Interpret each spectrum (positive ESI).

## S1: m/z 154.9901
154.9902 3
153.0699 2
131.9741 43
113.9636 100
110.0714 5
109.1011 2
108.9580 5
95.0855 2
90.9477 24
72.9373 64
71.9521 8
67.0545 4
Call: Reads as inorganic or metal-containing ion. Estimated probability 0.80. Retention time: 260 s.

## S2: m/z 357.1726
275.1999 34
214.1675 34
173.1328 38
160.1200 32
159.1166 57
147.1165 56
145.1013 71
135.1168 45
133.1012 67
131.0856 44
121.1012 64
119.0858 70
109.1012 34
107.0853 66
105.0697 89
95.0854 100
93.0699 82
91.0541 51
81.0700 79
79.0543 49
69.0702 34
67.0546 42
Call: Fragments with one fitting formula: 173.1328 C13H17+, 159.1166 C12H15+, 147.1165 C11H15+, 145.1013 C11H13+, 135.1168 C10H15+, 133.1012 C10H13+, 131.0856 C10H11+, 121.1012 C9H13+, 119.0858 C9H11+, 109.1012 C8H13+, 107.0853 C8H11+, 105.0697 C8H9+, 95.0854 C7H11+, 93.0699 C7H9+, 91.0541 C7H7+, 81.0700 C6H9+, 79.0543 C6H7+, 69.0702 C5H9+, 67.0546 C5H7+. Possible markers: 91.0541 (benzyl or tropylium). Ranked ion formulas (unconfirmed): C21H26ClN2O+, score 0.24. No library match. Retention time: 263 s.

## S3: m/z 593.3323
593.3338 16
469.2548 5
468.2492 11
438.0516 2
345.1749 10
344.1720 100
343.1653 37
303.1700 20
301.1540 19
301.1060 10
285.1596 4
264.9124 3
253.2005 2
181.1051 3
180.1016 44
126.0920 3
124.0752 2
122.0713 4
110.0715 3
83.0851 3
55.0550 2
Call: Tentatively Urobilinogen, CCC1=C(C)C(Cc2[nH]c(Cc3[nH]c(CC4NC(=O)C(C)=C4CC)c(C)c3CCC(=O)O)c(CCC(=O)O)c2C)NC1=O (C33H44N4O6, [M+H]+). Class: Tetrapyrroles and derivatives. Estimated probability 0.59. Retention time: 258 s.
Candidates for C33H44N4O6 [M+H]+, with the chance of each: 0.59 Urobilinogen, CCC1=C(C)C(Cc2[nH]c(Cc3[nH]c(CC4NC(=O)C(C)=C4CC)c(C)c3CCC(=O)O)c(CCC(=O)O)c2C)NC1=O; 0.05 CCC=C(C)C(Cc1[nH]c(C=C2N=C(CC3NC(=O)C(C)=C3CC)C(C)=C2CCC(=O)O)c(CCC(=O)O)c1C)NC=O; 0.36 not listed
Peak formulas, by exact mass: 122.0713 C6H8N3+; 180.1016 C10H14NO2+; 301.1060 C17H17O5+; 301.1540 C17H21N2O3+; 303.1700 C17H23N2O3+; 343.1653 C19H23N2O4+; 344.1720 C19H24N2O4+•; 468.2492 C26H34N3O5+; 593.3338 precursor

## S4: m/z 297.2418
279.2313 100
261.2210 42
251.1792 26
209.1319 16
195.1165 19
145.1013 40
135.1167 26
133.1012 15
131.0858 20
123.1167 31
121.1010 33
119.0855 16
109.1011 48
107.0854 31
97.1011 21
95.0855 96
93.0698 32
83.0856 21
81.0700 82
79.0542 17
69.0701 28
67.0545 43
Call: A weak lead: FA 18:1;O2, C18H34O4, [M+H-H2O]+. Estimated probability 0.55. Retention time: 263 s.
Peak formulas, by exact mass: 67.0545 C5H7+; 69.0701 C5H9+; 79.0542 C6H7+; 81.0700 C6H9+; 83.0856 C6H11+; 93.0698 C7H9+; 95.0855 C7H11+; 97.1011 C7H13+; 107.0854 C8H11+; 109.1011 C8H13+; 119.0855 C9H11+; 121.1010 C9H13+; 123.1167 C9H15+; 131.0858 C10H11+; 133.1012 C10H13+; 135.1167 C10H15+; 145.1013 C11H13+; 261.2210 C18H29O+ loss of 2 H2O; 279.2313 C18H31O2+ loss of H2O

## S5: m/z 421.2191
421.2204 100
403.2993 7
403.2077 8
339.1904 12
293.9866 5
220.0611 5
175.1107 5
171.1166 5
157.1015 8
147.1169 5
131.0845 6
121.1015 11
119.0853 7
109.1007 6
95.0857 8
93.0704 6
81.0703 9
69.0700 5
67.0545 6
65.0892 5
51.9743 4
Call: Ion formula probably C21H34NaO7+. Estimated probability 0.75. Retention time: 264 s.
Peak formulas, by exact mass: 67.0545 C5H7+; 69.0700 C5H9+; 81.0703 C6H9+; 93.0704 C7H9+; 95.0857 C7H11+; 109.1007 C8H13+; 119.0853 C9H11+; 121.1015 C9H13+; 131.0845 C10H11+; 147.1169 C11H15+; 157.1015 C12H13+; 171.1166 C13H15+; 175.1107 C12H15O+; 403.2077 C21H32NaO6+ loss of H2O; 421.2204 precursor

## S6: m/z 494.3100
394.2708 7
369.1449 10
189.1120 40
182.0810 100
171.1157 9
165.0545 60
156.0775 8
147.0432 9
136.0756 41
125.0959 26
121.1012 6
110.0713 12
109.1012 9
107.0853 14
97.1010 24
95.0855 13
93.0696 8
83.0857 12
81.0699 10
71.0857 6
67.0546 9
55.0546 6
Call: Ion formula probably C27H44NO7+. Class: Carboxylic acids and derivatives. Estimated probability 0.70. Retention time: 262 s.
Peak formulas, by exact mass: 55.0546 C4H7+; 67.0546 C5H7+; 71.0857 C5H11+; 81.0699 C6H9+; 83.0857 C6H11+; 93.0696 C7H9+; 95.0855 C7H11+; 97.1010 C7H13+; 107.0853 C8H11+; 109.1012 C8H13+; 121.1012 C9H13+; 125.0959 C8H13O+; 136.0756 C8H10NO+; 147.0432 C9H7O2+; 165.0545 C9H9O3+; 182.0810 C9H12NO3+; 189.1120 C9H17O4+

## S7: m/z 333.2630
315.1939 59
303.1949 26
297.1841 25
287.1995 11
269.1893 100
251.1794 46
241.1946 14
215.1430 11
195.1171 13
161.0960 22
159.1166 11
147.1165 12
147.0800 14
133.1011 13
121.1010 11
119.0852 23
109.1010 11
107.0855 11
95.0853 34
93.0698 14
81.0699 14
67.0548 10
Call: Fragments with one fitting formula: 133.1011 C10H13+, 121.1010 C9H13+, 119.0852 C9H11+, 109.1010 C8H13+, 107.0855 C8H11+, 95.0853 C7H11+, 93.0698 C7H9+, 81.0699 C6H9+, 67.0548 C5H7+. No formula scored well. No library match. Retention time: 263 s.

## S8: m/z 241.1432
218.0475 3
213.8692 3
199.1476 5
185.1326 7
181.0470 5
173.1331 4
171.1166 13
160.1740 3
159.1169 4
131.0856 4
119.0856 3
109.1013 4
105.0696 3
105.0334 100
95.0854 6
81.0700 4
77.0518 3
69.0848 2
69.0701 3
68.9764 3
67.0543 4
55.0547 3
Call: Ion C13H21O4+, likely [M+H]+ of C13H20O4; structure open. A better scan would help confirm this. Estimated probability 0.76. Retention time: 261 s.
Peak formulas, by exact mass: 67.0543 C5H7+; 95.0854 C7H11+; 105.0334 C7H5O+; 109.1013 C8H13+; 131.0856 C10H11+; 159.1169 C12H15+ loss of CH6O4

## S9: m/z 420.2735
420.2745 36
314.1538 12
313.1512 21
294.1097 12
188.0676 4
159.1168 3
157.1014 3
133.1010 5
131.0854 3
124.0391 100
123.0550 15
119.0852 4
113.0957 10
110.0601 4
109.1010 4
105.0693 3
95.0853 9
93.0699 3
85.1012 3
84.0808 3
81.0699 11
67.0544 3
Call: Fragments with one fitting formula: 133.1010 C10H13+, 124.0391 C6H6NO2+, 123.0550 C6H7N2O+, 113.0957 C7H13O+, 95.0853 C7H11+, 81.0699 C6H9+. Ranked ion formulas (unconfirmed): C24H38NO5+, score 0.35. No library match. Retention time: 267 s.

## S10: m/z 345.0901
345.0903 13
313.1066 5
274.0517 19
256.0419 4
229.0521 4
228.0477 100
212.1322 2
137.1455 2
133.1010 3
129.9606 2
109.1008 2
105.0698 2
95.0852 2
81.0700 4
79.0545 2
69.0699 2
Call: Ion C17H17N2O4S+, likely [M+H]+ of C17H16N2O4S; structure open. A better scan would help confirm this. Estimated probability 0.75. Retention time: 266 s.
Peak formulas, by exact mass: 228.0477 C13H10NOS+; 345.0903 precursor

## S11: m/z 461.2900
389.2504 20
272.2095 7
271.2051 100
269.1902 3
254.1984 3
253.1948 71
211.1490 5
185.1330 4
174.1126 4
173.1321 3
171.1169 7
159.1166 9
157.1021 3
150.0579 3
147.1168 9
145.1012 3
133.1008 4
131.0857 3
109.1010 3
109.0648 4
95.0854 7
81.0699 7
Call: Fragments with one fitting formula: 171.1169 C13H15+, 159.1166 C12H15+, 147.1168 C11H15+, 95.0854 C7H11+, 81.0699 C6H9+. No formula scored well. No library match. Retention time: 258 s.

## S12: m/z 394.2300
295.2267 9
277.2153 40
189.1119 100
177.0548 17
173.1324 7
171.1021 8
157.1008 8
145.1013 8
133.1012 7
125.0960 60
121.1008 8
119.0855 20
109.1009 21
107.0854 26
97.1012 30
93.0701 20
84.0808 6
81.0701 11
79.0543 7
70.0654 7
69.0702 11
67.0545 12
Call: Fragments with one fitting formula: 173.1324 C13H17+, 171.1021 C9H15O3+, 157.1008 C12H13+, 145.1013 C11H13+, 133.1012 C10H13+, 125.0960 C8H13O+, 121.1008 C9H13+, 119.0855 C9H11+, 109.1009 C8H13+, 107.0854 C8H11+, 97.1012 C7H13+, 93.0701 C7H9+, 84.0808 C5H10N+, 81.0701 C6H9+, 79.0543 C6H7+, 70.0654 C4H8N+, 69.0702 C5H9+, 67.0545 C5H7+. No formula scored well. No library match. Retention time: 263 s.

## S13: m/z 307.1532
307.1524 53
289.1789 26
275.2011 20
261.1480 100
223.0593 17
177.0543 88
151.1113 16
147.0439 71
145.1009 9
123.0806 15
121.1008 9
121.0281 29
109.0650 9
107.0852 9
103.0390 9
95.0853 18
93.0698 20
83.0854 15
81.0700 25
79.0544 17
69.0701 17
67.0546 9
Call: Composition C17H23O5+; not identified further. A better scan would help confirm this. Estimated probability 0.94. Retention time: 264 s.
Peak formulas, by exact mass: 67.0546 C5H7+; 69.0701 C5H9+; 79.0544 C6H7+; 81.0700 C6H9+; 83.0854 C6H11+; 93.0698 C7H9+; 95.0853 C7H11+; 103.0390 C4H7O3+; 107.0852 C8H11+; 109.0650 C7H9O+; 121.0281 C7H5O2+; 121.1008 C9H13+; 123.0806 C8H11O+; 145.1009 C11H13+; 147.0439 C9H7O2+; 151.1113 C10H15O+; 177.0543 C10H9O3+; 223.0593 C11H11O5+ loss of C6H12; 261.1480 C16H21O3+ loss of CH2O2; 307.1524 precursor

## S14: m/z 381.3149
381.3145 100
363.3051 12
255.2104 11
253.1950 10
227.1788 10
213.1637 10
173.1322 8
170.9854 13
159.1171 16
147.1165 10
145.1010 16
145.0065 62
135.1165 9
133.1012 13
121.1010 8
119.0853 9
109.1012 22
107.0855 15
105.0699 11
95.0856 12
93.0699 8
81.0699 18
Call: Composition C27H41O+; not identified further. Class: Steroids and steroid derivatives. Estimated probability 1.00. Retention time: 266 s.
Peak formulas, by exact mass: 81.0699 C6H9+; 93.0699 C7H9+; 95.0856 C7H11+; 105.0699 C8H9+; 107.0855 C8H11+; 109.1012 C8H13+; 119.0853 C9H11+; 121.1010 C9H13+; 133.1012 C10H13+; 135.1165 C10H15+; 145.1010 C11H13+; 147.1165 C11H15+; 159.1171 C12H15+; 173.1322 C13H17+; 213.1637 C16H21+; 227.1788 C17H23+; 253.1950 C19H25+; 255.2104 C19H27+; 363.3051 C27H39+ loss of H2O; 381.3145 precursor

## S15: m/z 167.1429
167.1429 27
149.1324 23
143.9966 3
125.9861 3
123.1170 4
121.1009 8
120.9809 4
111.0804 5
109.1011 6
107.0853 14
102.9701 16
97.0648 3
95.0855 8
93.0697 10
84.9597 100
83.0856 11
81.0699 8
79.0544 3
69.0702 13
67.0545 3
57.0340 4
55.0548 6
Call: Composition C11H19O+; not identified further. Some main peaks are unassigned, so the spectrum may be mixed. Retention time: 266 s.

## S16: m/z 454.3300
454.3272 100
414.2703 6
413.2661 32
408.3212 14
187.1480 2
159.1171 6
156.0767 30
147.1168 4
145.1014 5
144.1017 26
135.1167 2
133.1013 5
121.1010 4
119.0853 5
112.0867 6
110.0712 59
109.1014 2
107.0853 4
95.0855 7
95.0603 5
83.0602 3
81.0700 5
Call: Fragments with one fitting formula: 159.1171 C12H15+, 156.0767 C6H10N3O2+, 147.1168 C11H15+, 145.1014 C11H13+, 144.1017 C7H14NO2+, 133.1013 C10H13+, 121.1010 C9H13+, 119.0853 C9H11+, 112.0867 C5H10N3+, 110.0712 C5H8N3+, 107.0853 C8H11+, 95.0855 C7H11+, 95.0603 C5H7N2+, 83.0602 C4H7N2+, 81.0700 C6H9+. Possible markers: 110.0712 (histidine immonium). No formula scored well. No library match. Retention time: 258 s.

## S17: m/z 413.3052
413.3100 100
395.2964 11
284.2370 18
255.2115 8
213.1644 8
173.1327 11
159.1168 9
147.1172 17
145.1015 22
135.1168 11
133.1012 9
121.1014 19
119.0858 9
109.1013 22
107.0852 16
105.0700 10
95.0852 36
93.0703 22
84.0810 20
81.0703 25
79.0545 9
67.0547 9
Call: Fragments with one fitting formula: 173.1327 C13H17+, 159.1168 C12H15+, 147.1172 C11H15+, 145.1015 C11H13+, 135.1168 C10H15+, 133.1012 C10H13+, 121.1014 C9H13+, 119.0858 C9H11+, 109.1013 C8H13+, 107.0852 C8H11+, 105.0700 C8H9+, 95.0852 C7H11+, 93.0703 C7H9+, 84.0810 C5H10N+, 81.0703 C6H9+, 79.0545 C6H7+, 67.0547 C5H7+. Possible markers: 84.0810 (lysine or pipecolate immonium). No formula scored well. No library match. Retention time: 267 s.

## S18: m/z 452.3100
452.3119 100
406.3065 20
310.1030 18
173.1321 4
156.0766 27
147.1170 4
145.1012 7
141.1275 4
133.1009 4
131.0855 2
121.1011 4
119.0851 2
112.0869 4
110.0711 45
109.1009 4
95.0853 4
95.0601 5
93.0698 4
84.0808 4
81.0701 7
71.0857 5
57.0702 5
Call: Ion C24H42N3O5+, likely [M+H]+ of C24H41N3O5; structure open. A better scan would help confirm this. Estimated probability 0.76. Retention time: 260 s.
Candidates for C24H41N3O5 [M+H]+, with the chance of each: 0.15 O=C(O)CCCCCCCCCCCCCCCCC(=O)NC(Cc1cnc[nH]1)C(=O)O (in silico); 0.85 not listed
Peak formulas, by exact mass: 57.0702 C4H9+; 71.0857 C5H11+; 81.0701 C6H9+; 84.0808 C5H10N+; 93.0698 C7H9+; 95.0601 C5H7N2+; 95.0853 C7H11+; 109.1009 C8H13+; 110.0711 C5H8N3+; 112.0869 C5H10N3+; 119.0851 C9H11+; 121.1011 C9H13+; 131.0855 C10H11+; 133.1009 C10H13+; 141.1275 C9H17O+; 145.1012 C11H13+; 147.1170 C11H15+; 156.0766 C6H10N3O2+; 173.1321 C13H17+; 406.3065 C23H40N3O3+ loss of CH2O2; 452.3119 precursor

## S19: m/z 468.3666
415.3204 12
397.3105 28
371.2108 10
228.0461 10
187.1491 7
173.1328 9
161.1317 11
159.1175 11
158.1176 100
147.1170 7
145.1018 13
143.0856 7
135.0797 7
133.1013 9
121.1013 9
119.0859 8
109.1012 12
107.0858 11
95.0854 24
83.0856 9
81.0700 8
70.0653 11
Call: Ion formula probably C27H50NO5+. Class: Steroids and steroid derivatives. Estimated probability 0.70. Retention time: 262 s.
Peak formulas, by exact mass: 81.0700 C6H9+; 83.0856 C6H11+; 95.0854 C7H11+; 107.0858 C8H11+; 109.1012 C8H13+; 119.0859 C9H11+; 121.1013 C9H13+; 133.1013 C10H13+; 135.0797 C9H11O+; 143.0856 C11H11+; 145.1018 C11H13+; 147.1170 C11H15+; 158.1176 C8H16NO2+; 159.1175 C12H15+; 161.1317 C12H17+; 173.1328 C13H17+; 397.3105 C27H41O2+ loss of H9NO3; 415.3204 C27H43O3+ loss of 2 H2O + NH3

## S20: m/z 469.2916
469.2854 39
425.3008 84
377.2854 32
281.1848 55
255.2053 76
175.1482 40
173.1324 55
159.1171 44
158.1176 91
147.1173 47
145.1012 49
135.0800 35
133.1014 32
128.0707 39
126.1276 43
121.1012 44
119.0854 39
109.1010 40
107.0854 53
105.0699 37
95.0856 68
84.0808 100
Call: Mass differences fit CO2 to 425.3008. Fragments with one fitting formula: 173.1324 C13H17+, 159.1171 C12H15+, 158.1176 C8H16NO2+, 147.1173 C11H15+, 145.1012 C11H13+, 133.1014 C10H13+, 128.0707 C6H10NO2+, 126.1276 C8H16N+, 121.1012 C9H13+, 119.0854 C9H11+, 109.1010 C8H13+, 107.0854 C8H11+, 105.0699 C8H9+, 95.0856 C7H11+, 84.0808 C5H10N+. Possible markers: 84.0808 (lysine or pipecolate immonium). Ranked ion formulas (unconfirmed): C24H41N2O7+, score 0.12. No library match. Retention time: 257 s.

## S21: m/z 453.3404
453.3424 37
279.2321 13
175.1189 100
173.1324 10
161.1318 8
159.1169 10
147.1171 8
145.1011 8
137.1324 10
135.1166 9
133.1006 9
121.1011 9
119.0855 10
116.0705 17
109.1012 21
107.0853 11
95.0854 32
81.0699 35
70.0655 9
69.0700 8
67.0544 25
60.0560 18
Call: Fragments with one fitting formula: 173.1324 C13H17+, 161.1318 C12H17+, 159.1169 C12H15+, 147.1171 C11H15+, 145.1011 C11H13+, 137.1324 C10H17+, 135.1166 C10H15+, 133.1006 C10H13+, 121.1011 C9H13+, 119.0855 C9H11+, 116.0705 C5H10NO2+, 109.1012 C8H13+, 107.0853 C8H11+, 95.0854 C7H11+, 81.0699 C6H9+, 70.0655 C4H8N+, 69.0700 C5H9+, 67.0544 C5H7+. No formula scored well. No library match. Retention time: 265 s.

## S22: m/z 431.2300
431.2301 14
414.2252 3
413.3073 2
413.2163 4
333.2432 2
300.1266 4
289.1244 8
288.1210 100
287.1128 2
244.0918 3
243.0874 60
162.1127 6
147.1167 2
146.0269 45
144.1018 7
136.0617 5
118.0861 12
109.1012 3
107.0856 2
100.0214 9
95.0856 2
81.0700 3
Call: Fragments with one fitting formula: 162.1127 C7H16NO3+, 144.1018 C7H14NO2+, 118.0861 C5H12NO2+. No formula scored well. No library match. Retention time: 260 s.

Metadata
Sample origin: Mus musculus
MS platform: Q Exactive
Extract: methanol-water (1:1)
Sleep: sleep deprivation
Strain: C57BL/6N
Method: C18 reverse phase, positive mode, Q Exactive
Time: surgery
Treatment: BBS (control)
Material: stool
Latitude and longitude as deposited: 42.06 N, 87.67 W
Study: ONR Primary - Stool
